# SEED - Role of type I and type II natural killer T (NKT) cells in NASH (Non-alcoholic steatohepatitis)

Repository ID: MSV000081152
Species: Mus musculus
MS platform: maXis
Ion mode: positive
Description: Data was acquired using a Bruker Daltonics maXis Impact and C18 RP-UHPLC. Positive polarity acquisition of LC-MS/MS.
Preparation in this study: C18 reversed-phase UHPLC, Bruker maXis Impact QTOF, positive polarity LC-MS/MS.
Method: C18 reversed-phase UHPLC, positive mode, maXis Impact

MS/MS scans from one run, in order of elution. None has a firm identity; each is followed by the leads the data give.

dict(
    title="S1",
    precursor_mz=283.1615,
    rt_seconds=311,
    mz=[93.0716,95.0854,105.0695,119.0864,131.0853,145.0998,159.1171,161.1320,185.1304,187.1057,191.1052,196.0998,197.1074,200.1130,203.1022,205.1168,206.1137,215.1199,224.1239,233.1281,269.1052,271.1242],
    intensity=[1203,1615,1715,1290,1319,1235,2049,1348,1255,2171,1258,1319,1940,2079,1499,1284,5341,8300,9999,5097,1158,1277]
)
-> By mass alone: 95.0854 C7H11+.

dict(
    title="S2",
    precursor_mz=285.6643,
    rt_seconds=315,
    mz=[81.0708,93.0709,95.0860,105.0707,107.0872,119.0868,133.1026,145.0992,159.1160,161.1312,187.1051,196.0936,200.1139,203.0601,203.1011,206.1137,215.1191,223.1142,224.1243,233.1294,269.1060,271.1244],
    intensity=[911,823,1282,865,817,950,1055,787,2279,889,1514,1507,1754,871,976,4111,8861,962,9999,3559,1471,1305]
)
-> By mass alone: 81.0708 C6H9+.

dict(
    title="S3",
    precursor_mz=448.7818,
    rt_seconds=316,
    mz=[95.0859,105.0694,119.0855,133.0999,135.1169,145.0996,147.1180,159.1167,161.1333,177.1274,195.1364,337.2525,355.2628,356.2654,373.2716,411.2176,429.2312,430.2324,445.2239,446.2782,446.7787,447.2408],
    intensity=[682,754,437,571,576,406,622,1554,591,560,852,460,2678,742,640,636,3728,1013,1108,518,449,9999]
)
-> By mass alone: 159.1167 C12H15+, 135.1169 C10H15+, 95.0859 C7H11+.

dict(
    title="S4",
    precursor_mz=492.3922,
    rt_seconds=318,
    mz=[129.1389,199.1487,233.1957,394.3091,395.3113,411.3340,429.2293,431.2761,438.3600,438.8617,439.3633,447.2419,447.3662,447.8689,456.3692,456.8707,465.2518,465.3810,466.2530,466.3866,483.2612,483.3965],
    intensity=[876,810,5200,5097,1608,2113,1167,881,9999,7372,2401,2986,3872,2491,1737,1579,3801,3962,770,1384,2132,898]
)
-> Losses from the precursor: HCN to 465.3810, 2 H2O to 456.3692, 3 H2O to 438.3600. By mass alone: 129.1389 C7H17N2+.

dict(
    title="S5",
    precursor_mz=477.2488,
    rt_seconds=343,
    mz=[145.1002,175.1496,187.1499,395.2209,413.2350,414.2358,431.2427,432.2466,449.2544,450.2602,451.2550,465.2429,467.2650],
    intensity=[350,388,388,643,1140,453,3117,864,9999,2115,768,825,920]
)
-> Losses from the precursor: CO to 449.2544, CH2O2 to 431.2427, CH2O2 + H2O to 413.2350. Tentative formulas, best first: C26H37O8+ (score 0.52, explains 69%). If right, neutral C26H36O8, [M+H]+. Under C26H37O8+: assigned ions: 449.2544 C25H37O7+, 431.2427 C25H35O6+, 413.2350 C25H33O5+, 395.2209 C25H31O4+.

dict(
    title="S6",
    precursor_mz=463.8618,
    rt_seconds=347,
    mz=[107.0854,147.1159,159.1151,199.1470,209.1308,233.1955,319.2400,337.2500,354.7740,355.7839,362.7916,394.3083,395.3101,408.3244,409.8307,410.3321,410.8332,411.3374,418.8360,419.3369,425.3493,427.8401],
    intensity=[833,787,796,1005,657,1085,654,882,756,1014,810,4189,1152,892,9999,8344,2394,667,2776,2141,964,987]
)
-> Losses from the precursor: 3 H2O to 409.8307. By mass alone: 107.0854 C8H11+.

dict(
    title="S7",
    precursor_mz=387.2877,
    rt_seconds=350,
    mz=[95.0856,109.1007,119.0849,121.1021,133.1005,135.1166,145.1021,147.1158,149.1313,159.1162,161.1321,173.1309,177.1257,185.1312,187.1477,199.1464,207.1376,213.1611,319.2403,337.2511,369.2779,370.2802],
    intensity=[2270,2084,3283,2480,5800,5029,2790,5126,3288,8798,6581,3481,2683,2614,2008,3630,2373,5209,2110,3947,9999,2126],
    assignment=["C7H11+","C8H13+","C9H11+","C9H13+","C10H13+","C10H15+","C11H13+","C11H15+","C11H17+","C12H15+","C12H17+","C13H17+","C12H17O+","C14H17+","C14H19+","C15H19+ (C10H20O3 lost)","C13H19O2+ (C12H20O lost)","","C24H31+ (CH8O3 lost)","C24H33O+ (CH6O2 lost)","C25H37O2+ (H2O lost)",""]
)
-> Likely COC(=O)CCC(C)C1CCC2C3C(O)C(O)C4CC(O)CCC4(C)C3CCC12C or a close isomer (C25H42O5, [M+H-2H2O]+). Likely class: Steroids and steroid derivatives.
Ranked candidates: COC(=O)CCC(C)C1CCC2C3C(O)C(O)C4CC(O)CCC4(C)C3CCC12C as [M+H-2H2O]+, p=0.23; COC(=O)CCC(C)C1CCC2C3C(O)CC4(O)CC(O)CCC4(C)C3CCC12C as [M+H-2H2O]+, p=0.08; COC(=O)CCC(C)C1CCC2C3CC(=O)C4CC(O)CCC4(C)C3CCC12C as [M+H-H2O]+, p=0.04; not listed, p=0.65

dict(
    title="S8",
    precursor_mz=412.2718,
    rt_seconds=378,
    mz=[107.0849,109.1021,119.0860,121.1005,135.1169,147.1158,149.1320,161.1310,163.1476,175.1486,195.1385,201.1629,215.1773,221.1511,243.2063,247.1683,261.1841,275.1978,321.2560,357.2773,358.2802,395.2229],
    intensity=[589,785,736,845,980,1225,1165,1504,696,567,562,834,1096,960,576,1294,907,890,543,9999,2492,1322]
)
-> By mass alone: 149.1320 C11H17+, 135.1169 C10H15+, 119.0860 C9H11+, 109.1021 C8H13+.

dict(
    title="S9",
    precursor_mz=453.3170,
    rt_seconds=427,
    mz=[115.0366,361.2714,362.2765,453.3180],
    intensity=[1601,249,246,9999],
    assignment=["C3H8NaO3+","","","C24H46NaO6+ (precursor)"]
)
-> Ion C24H46NaO6+, likely [M+Na]+ of C24H46O6; structure open. This scan alone may not settle the call.

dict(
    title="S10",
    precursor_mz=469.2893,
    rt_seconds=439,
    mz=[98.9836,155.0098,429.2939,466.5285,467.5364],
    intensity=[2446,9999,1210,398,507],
    assignment=["H4O4P+","C3H8O5P+","","",""]
)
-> A weak lead: LPG O-16:1, C22H45O8P, [M+H]+.

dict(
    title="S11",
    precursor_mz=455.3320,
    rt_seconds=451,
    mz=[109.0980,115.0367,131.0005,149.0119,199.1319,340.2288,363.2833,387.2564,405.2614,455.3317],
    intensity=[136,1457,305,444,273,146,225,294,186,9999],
    assignment=["","C3H8NaO3+","","","C11H19O3+","","C21H40NaO3+ (C3H8O3 lost)","","","C24H48NaO6+ (precursor)"]
)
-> Ion C24H48NaO6+, likely [M+Na]+ of C24H48O6; structure open. This scan alone may not settle the call.

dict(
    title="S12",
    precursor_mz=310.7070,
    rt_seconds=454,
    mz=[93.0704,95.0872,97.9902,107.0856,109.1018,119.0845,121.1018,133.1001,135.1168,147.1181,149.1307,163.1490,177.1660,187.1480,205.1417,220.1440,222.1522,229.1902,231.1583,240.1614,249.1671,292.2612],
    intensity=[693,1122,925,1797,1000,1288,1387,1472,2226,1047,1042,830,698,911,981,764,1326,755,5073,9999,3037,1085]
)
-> By mass alone: 109.1018 C8H13+, 107.0856 C8H11+, 93.0704 C7H9+.

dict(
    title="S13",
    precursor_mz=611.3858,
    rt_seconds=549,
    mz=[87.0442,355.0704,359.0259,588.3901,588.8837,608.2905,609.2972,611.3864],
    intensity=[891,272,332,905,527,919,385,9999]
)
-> Likely siloxane background ion. This scan alone may not settle the call.

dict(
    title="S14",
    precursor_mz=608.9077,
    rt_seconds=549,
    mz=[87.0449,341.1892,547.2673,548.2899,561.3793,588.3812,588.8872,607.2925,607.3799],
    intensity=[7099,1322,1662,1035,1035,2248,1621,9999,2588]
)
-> Likely siloxane background ion. This scan alone may not settle the call.

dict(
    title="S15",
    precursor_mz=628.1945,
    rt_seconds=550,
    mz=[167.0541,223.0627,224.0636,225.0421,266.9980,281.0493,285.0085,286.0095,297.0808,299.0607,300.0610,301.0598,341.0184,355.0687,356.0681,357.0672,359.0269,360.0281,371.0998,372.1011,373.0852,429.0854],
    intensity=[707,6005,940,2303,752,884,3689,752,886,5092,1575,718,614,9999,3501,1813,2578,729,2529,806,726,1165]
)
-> Likely siloxane background ion.

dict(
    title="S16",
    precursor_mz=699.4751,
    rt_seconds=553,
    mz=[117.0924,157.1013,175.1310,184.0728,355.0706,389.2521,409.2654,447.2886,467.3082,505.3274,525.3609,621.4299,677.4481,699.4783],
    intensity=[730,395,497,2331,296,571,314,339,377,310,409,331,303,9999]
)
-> Losses from the precursor: C6H6 to 621.4299. By mass alone: 157.1013 C12H13+.

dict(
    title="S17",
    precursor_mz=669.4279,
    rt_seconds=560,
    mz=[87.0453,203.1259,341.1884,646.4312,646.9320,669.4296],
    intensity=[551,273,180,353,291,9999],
    assignment=["C4H7O2+","C10H19O4+","C25H25O+","","","C40H61O8+ (precursor)"]
)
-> Ion formula probably C40H61O8+. This scan alone may not settle the call.
Ranked candidates for C40H60O8 [M+H]+: C=C(C)C(=O)OC(COCC(CC)CCCC)COc1ccc2c(OCC(COCC(CC)CCCC)OC(=O)C(=C)C)cccc2c1, p=0.07; C=C(C)C(=O)OC(COCC(CC)CCCC)COc1ccc2cc(OCC(COCC(CC)CCCC)OC(=O)C(=C)C)ccc2c1, p=0.05; C=C(C)C(=O)OC(COCC(CC)CCCC)COc1ccc2ccc(OCC(COCC(CC)CCCC)OC(=O)C(=C)C)cc2c1, p=0.05; C=C(C)C(=O)OC(COCC(CC)CCCC)COc1cccc2c(OCC(COCC(CC)CCCC)OC(=O)C(=C)C)cccc12, p=0.03; not listed, p=0.80

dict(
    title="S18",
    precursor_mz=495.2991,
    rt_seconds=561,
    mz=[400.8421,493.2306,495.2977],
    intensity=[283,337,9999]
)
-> Ion formula probably C33H39N2O2+. This scan alone may not settle the call.

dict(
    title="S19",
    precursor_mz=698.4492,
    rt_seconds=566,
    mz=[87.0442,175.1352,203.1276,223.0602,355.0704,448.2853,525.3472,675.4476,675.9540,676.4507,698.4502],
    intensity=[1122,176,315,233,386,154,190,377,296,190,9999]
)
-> Likely siloxane background ion. This scan alone may not settle the call.

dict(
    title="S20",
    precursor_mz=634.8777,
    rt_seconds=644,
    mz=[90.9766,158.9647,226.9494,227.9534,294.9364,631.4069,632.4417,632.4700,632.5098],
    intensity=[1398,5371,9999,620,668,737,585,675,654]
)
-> Likely inorganic or metal-containing ion.

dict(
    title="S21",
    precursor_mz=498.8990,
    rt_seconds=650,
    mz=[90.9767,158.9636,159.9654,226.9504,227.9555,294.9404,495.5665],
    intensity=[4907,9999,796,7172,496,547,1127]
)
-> Likely salt cluster ion: C7H3O10F6Na6+.

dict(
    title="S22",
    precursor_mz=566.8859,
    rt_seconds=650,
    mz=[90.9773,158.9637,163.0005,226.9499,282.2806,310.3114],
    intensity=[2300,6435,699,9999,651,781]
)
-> Likely inorganic or metal-containing ion.
